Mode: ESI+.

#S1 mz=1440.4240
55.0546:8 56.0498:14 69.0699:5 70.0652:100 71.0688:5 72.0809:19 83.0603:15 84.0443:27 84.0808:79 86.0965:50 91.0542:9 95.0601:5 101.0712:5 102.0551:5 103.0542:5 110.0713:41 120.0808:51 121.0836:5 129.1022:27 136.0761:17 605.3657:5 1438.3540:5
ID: By mass alone: 136.0761 C8H10NO+, 129.1022 C6H13N2O+, 110.0713 C5H8N3+, 101.0712 C4H9N2O+, 91.0542 C7H7+, 86.0965 C5H12N+, 84.0808 C5H10N+, 84.0443 C4H6NO+, 83.0603 C4H7N2+, 72.0809 C4H10N+, 70.0652 C4H8N+, 69.0699 C5H9+, 56.0498 C3H6N+, 55.0546 C4H7+. Often a marker: 136.0761 (tyrosine immonium), 110.0713 (histidine immonium), 86.0965 (leucine or isoleucine immonium); isomers are possible. Retention time: 337 s.

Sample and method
Source: Mus musculus
Mass spectrometer: Q Exactive
Preparation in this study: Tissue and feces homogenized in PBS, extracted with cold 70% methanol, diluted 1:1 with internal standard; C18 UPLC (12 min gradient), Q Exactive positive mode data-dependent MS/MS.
Material: blood serum
Extract: 70% methanol
Study: BAAT knockout mouse metabolome
